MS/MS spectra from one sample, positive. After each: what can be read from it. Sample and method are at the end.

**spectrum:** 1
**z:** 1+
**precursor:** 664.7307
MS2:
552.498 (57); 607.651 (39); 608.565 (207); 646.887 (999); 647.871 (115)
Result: Reads as inorganic or metal-containing ion. Estimated probability 0.80. Eluted at 73.2 min.

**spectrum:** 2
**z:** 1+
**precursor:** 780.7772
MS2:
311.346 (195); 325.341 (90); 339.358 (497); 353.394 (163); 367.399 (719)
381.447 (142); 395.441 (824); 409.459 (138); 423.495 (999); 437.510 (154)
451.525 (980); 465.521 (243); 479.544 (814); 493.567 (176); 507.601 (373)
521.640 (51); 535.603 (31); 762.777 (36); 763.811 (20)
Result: Tentative composition C50H102NO4+. A better scan would help confirm this. Eluted at 73.1 min.

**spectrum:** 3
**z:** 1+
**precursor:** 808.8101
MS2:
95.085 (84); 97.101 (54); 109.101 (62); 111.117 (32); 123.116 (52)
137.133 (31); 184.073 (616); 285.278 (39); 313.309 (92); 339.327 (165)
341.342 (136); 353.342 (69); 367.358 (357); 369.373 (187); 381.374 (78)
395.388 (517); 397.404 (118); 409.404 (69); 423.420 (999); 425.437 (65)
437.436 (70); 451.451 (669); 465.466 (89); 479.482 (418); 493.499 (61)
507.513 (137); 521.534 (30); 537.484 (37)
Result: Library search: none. Formula: undetermined. Low-mass fragments fit 123.116 C9H15+, 109.101 C8H13+, 97.101 C7H13+, 95.085 C7H11+. Eluted at 73.7 min.

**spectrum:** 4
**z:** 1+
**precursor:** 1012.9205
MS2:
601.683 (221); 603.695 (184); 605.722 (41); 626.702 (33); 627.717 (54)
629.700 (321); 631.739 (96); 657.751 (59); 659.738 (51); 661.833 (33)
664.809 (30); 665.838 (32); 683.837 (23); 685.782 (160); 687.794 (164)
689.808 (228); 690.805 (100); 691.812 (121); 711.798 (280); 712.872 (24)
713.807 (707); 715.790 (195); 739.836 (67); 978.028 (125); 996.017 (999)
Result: The ion is C65H122NO6+. A better scan would help confirm this. Eluted at 73.2 min.

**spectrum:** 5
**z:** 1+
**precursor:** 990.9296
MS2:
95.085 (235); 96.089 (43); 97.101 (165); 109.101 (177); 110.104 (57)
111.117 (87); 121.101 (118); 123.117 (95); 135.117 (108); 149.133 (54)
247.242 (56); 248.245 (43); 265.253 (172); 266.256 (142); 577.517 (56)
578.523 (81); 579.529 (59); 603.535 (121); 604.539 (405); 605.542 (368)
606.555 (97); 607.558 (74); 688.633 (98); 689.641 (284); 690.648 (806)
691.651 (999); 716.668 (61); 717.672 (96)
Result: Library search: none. Formula: undetermined. Low-mass fragments fit 149.133 C11H17+, 135.117 C10H15+, 123.117 C9H15+, 121.101 C9H13+, 111.117 C8H15+, 109.101 C8H13+, 97.101 C7H13+, 95.085 C7H11+. Eluted at 73.8 min.

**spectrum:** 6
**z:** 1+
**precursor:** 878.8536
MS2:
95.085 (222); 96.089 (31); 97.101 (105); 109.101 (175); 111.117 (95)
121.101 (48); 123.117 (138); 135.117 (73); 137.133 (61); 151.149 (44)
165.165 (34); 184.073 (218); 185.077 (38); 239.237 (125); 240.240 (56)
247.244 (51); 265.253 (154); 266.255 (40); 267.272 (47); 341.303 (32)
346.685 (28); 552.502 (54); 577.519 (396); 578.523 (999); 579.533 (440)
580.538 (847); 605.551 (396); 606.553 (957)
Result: Tentative composition C56H112NO5+. Eluted at 73.3 min.

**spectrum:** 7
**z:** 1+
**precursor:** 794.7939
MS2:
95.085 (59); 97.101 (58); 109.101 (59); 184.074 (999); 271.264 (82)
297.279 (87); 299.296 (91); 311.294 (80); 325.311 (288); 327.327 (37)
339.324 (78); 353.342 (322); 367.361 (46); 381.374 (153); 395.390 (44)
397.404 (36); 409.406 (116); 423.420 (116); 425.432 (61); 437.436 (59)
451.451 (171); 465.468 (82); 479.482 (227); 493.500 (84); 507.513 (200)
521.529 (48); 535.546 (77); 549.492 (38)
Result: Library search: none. Formula: undetermined. Low-mass fragments fit 109.101 C8H13+, 97.101 C7H13+, 95.085 C7H11+. Eluted at 73.5 min.

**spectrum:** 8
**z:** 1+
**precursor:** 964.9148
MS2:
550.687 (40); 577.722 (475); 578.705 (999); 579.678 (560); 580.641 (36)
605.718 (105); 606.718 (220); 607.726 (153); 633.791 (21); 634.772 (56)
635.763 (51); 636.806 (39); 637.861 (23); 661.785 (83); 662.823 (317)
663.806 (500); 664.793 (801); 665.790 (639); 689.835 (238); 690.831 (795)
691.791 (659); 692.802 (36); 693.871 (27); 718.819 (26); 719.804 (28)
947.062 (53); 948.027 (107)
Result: Tentative composition C61H120NO6+. The selected precursor is its M+2 isotope peak. Eluted at 73.7 min.

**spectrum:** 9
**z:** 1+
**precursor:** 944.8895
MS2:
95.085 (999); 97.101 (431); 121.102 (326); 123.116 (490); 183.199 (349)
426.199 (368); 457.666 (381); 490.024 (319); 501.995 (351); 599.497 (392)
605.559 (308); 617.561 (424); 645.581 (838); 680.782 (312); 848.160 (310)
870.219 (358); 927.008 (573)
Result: Tentative composition C61H116NO5+. The selected precursor is its M+2 isotope peak. Eluted at 73.4 min.

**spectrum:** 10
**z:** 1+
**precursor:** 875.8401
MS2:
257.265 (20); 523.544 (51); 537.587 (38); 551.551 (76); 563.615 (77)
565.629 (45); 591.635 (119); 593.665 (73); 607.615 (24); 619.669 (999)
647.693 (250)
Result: Tentative composition C57H111O5+. This ion alone may not settle the call. Eluted at 73.6 min.

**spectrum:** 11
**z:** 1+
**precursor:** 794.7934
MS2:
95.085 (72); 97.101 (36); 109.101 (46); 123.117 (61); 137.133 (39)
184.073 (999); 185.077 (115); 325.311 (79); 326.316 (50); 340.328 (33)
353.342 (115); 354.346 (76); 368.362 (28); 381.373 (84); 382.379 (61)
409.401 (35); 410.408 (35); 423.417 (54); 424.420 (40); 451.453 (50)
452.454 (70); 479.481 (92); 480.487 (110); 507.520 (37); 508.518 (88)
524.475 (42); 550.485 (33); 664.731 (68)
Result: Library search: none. Formula: undetermined. Low-mass fragments fit 123.117 C9H15+, 95.085 C7H11+. Eluted at 73.5 min.

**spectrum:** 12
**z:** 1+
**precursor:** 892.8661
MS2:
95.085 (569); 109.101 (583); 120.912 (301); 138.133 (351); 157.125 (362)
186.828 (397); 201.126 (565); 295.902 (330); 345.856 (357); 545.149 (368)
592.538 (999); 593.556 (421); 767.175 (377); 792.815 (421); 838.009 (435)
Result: Tentative composition C57H114NO5+. Eluted at 73.4 min.

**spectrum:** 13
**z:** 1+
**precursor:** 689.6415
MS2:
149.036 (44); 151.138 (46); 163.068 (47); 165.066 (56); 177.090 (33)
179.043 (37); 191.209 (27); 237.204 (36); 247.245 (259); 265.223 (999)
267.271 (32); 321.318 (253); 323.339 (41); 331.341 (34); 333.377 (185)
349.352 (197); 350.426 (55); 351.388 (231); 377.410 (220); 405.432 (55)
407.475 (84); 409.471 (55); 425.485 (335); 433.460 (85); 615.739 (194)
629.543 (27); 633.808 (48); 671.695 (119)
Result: Tentative composition C45H85O4+. A better scan would help confirm this. Much of the strong signal is not assigned to this ion. Eluted at 73.7 min.

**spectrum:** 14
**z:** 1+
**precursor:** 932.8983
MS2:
95.085 (203) [C7H11+]; 97.101 (126) [C7H13+]; 109.101 (144) [C8H13+]; 111.117 (112) [C8H15+]; 121.101 (88) [C9H13+]
123.117 (113) [C9H15+]; 135.117 (118) [C10H15+]; 149.133 (94) [C11H17+]; 255.038 (56); 261.954 (51)
265.253 (88) [C18H33O+]; 293.287 (111); 370.233 (56); 396.995 (59); 434.486 (55)
487.189 (53); 505.404 (59); 538.266 (51); 577.519 (296) [C37H69O4+]; 603.533 (225)
605.551 (499) [C39H73O4+]; 631.565 (435); 633.581 (999) [C41H77O4+]; 659.598 (287); 747.572 (52)
754.170 (52); 834.317 (52); 893.336 (51)
Result: Tentative composition C60H118NO5+. Eluted at 73.8 min.

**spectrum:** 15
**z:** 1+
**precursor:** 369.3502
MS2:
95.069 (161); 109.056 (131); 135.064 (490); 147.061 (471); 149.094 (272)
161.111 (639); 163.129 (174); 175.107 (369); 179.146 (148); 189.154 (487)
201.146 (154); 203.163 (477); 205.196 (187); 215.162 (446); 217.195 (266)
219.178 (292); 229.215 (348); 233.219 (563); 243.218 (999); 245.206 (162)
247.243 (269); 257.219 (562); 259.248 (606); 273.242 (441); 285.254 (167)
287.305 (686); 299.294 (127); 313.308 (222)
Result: The ion is C27H45+. A better scan would help confirm this. Much of the strong signal is not assigned to this ion. Eluted at 73.2 min.

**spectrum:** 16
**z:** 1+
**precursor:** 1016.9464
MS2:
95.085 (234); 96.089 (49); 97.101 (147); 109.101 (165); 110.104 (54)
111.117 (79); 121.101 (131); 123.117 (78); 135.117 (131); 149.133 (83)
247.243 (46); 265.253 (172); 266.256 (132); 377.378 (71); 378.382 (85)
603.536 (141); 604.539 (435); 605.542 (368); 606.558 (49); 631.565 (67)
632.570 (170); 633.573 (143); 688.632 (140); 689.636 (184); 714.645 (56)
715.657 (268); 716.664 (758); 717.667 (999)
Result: Tentative composition C65H124NO6+. The selected precursor is its M+2 isotope peak. Eluted at 73.6 min.

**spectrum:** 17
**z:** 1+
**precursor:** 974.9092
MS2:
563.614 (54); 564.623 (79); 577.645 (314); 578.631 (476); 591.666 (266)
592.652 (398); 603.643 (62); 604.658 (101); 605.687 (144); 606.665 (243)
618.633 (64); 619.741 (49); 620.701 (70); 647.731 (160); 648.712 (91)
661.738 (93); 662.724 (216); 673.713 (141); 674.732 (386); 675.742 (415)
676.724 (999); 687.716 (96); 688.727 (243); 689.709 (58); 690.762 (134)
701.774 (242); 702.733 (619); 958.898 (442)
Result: Tentative composition C62H120NO6+. Eluted at 73.3 min.

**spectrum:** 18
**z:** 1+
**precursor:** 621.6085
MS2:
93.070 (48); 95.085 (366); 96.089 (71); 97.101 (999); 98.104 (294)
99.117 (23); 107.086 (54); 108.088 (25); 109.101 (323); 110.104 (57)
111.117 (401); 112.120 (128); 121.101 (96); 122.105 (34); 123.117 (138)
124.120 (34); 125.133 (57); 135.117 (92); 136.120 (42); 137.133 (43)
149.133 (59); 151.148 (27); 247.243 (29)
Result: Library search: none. Ranked ion formulas (unconfirmed): C43H77N2+ (score 0.12, explains 72%). Low-mass fragments fit 149.133 C11H17+, 135.117 C10H15+, 125.133 C9H17+, 123.117 C9H15+, 121.101 C9H13+, 111.117 C8H15+, 109.101 C8H13+, 107.086 C8H11+, 97.101 C7H13+, 95.085 C7H11+. Eluted at 73.6 min.

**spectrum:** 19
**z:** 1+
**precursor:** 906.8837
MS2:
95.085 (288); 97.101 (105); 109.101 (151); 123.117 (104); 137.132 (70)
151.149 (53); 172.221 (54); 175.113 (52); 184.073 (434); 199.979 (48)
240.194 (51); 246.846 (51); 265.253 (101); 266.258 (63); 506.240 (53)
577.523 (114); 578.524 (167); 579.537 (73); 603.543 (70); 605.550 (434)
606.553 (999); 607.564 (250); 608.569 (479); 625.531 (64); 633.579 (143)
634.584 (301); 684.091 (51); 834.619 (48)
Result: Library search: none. Formula: undetermined. Low-mass fragments fit 151.149 C11H19+, 137.132 C10H17+, 123.117 C9H15+, 109.101 C8H13+, 97.101 C7H13+, 95.085 C7H11+. Eluted at 73.9 min.

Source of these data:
Organism: Homo sapiens
MS platform: LTQ Orbitrap Velos
Preparation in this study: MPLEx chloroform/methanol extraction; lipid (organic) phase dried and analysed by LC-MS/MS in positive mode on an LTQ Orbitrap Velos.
This injection: material: Calu-3 2B4 cells; treatment: MERS-CoV delta16 mutant infection; time: 12 hours; method: lipidomics, positive mode
Dataset: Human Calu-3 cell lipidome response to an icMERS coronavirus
